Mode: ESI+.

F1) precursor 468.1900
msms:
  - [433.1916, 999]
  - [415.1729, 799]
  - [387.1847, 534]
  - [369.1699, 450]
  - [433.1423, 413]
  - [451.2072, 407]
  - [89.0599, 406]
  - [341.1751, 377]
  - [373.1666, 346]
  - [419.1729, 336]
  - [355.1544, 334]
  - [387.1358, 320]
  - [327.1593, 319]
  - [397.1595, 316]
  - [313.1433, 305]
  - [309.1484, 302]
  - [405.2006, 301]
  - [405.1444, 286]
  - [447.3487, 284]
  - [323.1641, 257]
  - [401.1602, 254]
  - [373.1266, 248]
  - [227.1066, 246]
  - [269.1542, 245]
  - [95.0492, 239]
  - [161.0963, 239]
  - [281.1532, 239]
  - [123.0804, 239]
Likely calcium adduct ion: CaC18H37N2O7Cl+. (p = 0.52). Eluted at 6.1 min.

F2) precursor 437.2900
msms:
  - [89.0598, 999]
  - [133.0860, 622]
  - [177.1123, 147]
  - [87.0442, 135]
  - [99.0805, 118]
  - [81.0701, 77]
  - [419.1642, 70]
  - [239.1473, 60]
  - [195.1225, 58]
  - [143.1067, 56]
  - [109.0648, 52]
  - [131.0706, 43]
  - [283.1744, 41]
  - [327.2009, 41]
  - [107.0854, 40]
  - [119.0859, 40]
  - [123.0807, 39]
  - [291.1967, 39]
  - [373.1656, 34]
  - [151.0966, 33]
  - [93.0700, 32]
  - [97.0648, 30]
Tentative composition C25H41O6+. A better scan would help confirm this. (p = 0.89). Eluted at 6.1 min.
Peak formulas, by exact mass: m/z 81.0701 C6H9+ | m/z 87.0442 C4H7O2+ | m/z 99.0805 C6H11O+ | m/z 107.0854 C8H11+ | m/z 109.0648 C7H9O+ | m/z 131.0706 C6H11O3+ | m/z 143.1067 C8H15O2+ | m/z 195.1225 C8H19O5+

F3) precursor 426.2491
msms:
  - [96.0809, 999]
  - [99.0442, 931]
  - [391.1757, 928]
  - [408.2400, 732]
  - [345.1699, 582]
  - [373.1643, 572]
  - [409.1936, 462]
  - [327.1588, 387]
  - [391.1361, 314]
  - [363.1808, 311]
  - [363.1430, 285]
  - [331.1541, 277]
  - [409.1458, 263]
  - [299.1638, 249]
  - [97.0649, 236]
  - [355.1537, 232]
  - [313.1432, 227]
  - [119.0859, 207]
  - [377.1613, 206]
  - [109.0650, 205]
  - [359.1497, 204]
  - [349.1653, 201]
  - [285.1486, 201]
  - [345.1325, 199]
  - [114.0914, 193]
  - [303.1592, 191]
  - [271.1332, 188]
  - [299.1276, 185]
Tentative composition C22H36NO7+. A better scan would help confirm this. (p = 0.74). Eluted at 6.1 min.
Peak formulas, by exact mass: m/z 96.0809 C6H10N+ | m/z 97.0649 C6H9O+ | m/z 99.0442 C5H7O2+ | m/z 109.0650 C7H9O+ | m/z 114.0914 C6H12NO+ | m/z 119.0859 C9H11+ | m/z 299.1638 C19H23O3+ | m/z 313.1432 C19H21O4+ | m/z 327.1588 C20H23O4+ | m/z 331.1541 C19H23O5+ | m/z 345.1699 C20H25O5+ | m/z 349.1653 C19H25O6+ | m/z 363.1808 C20H27O6+

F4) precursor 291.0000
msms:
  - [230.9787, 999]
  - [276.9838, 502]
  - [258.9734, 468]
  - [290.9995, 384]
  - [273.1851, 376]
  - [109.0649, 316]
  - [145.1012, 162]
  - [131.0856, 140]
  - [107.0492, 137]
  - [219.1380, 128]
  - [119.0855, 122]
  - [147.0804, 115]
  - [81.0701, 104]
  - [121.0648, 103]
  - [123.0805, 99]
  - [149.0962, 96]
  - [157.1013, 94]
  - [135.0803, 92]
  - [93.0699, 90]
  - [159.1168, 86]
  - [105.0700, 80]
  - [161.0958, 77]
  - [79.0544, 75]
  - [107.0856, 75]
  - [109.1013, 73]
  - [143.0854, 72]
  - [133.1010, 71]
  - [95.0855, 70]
Mass differences fit CH4O to 258.9734, C2H4O2 to 230.9787. Low-mass fragments fit 81.0701 C6H9+, 79.0544 C6H7+. No formula scored well. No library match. Eluted at 6.1 min.

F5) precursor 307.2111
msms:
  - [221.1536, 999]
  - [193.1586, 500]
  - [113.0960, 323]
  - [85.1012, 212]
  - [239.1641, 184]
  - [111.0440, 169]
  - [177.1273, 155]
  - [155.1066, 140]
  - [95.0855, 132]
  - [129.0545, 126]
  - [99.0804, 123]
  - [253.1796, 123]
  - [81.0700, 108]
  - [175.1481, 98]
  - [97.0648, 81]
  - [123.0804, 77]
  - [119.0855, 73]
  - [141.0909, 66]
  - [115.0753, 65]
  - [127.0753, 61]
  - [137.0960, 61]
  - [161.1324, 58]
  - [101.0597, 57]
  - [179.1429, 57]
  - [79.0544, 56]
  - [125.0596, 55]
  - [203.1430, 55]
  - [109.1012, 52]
Tentative composition C15H31O6+. Another ion of the same compound would help confirm this. (p = 0.75). Eluted at 6.0 min.
Peak formulas, by exact mass: m/z 79.0544 C6H7+ | m/z 81.0700 C6H9+ | m/z 85.1012 C6H13+ | m/z 95.0855 C7H11+ | m/z 97.0648 C6H9O+ | m/z 99.0804 C6H11O+ | m/z 101.0597 C5H9O2+ | m/z 109.1012 C8H13+ | m/z 111.0440 C6H7O2+ | m/z 113.0960 C7H13O+ | m/z 115.0753 C6H11O2+ | m/z 119.0855 C9H11+ | m/z 123.0804 C8H11O+ | m/z 125.0596 C7H9O2+ | m/z 127.0753 C7H11O2+ | m/z 129.0545 C6H9O3+ | m/z 137.0960 C9H13O+ | m/z 141.0909 C8H13O2+ | m/z 155.1066 C9H15O2+ | m/z 161.1324 C12H17+ | m/z 175.1481 C13H19+ | m/z 177.1273 C12H17O+ | m/z 179.1429 C12H19O+ | m/z 193.1586 C13H21O+ | m/z 203.1430 C14H19O+ | m/z 221.1536 C14H21O2+ | m/z 239.1641 C14H23O3+ | m/z 253.1796 C15H25O3+

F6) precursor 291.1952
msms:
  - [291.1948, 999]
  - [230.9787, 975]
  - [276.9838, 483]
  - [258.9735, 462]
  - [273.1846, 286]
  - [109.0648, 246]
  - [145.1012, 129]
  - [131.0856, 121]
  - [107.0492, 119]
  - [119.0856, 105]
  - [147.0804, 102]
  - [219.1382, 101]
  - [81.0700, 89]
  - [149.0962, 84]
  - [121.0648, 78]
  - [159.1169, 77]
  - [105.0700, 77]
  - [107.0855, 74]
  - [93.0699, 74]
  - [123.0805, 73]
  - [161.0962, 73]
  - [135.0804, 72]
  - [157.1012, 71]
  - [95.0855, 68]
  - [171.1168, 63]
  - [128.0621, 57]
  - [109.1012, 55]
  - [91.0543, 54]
Ion formula C18H27O3+; adduct and structure open. Eluted at 6.1 min.

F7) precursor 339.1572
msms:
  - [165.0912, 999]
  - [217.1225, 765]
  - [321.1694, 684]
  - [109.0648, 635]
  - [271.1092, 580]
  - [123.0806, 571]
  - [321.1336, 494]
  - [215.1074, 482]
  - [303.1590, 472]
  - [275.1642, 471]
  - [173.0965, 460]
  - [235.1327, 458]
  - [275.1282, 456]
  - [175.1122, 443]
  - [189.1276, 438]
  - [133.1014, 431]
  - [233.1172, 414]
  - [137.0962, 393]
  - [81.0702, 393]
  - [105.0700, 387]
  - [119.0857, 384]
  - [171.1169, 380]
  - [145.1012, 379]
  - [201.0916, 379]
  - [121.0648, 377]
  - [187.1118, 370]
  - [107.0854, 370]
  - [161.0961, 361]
Tentative composition C19H24NaO4+. Another ion of the same compound would help confirm this. (p = 0.51). Eluted at 6.1 min.
Peak formulas, by exact mass: m/z 81.0702 C6H9+ | m/z 105.0700 C8H9+ | m/z 107.0854 C8H11+ | m/z 109.0648 C7H9O+ | m/z 119.0857 C9H11+ | m/z 121.0648 C8H9O+ | m/z 123.0806 C8H11O+ | m/z 133.1014 C10H13+ | m/z 137.0962 C9H13O+ | m/z 145.1012 C11H13+ | m/z 161.0961 C11H13O+ | m/z 165.0912 C10H13O2+ | m/z 171.1169 C13H15+ | m/z 173.0965 C12H13O+ | m/z 175.1122 C12H15O+ | m/z 187.1118 C13H15O+ | m/z 189.1276 C13H17O+ | m/z 201.0916 C13H13O2+ | m/z 215.1074 C14H15O2+ | m/z 217.1225 C14H17O2+ | m/z 233.1172 C14H17O3+ | m/z 235.1327 C14H19O3+ | m/z 275.1282 C16H19O4+ | m/z 275.1642 C17H23O3+ | m/z 303.1590 C18H23O4+

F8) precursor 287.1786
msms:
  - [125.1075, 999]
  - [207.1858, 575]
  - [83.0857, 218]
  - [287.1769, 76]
Ranked ion formulas (unconfirmed): C14H27N2O2S+ (92% of fragment height). Top candidate: [M+H]+ of C14H26N2O2S. Assuming C14H27N2O2S+: peaks explained: 207.1858 C13H23N2+, 125.1075 C7H13N2+, 83.0857 C6H11+. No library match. Eluted at 6.1 min.

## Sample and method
Source given for the study: environmental samples
Mass spectrometer: Q Exactive
Sample: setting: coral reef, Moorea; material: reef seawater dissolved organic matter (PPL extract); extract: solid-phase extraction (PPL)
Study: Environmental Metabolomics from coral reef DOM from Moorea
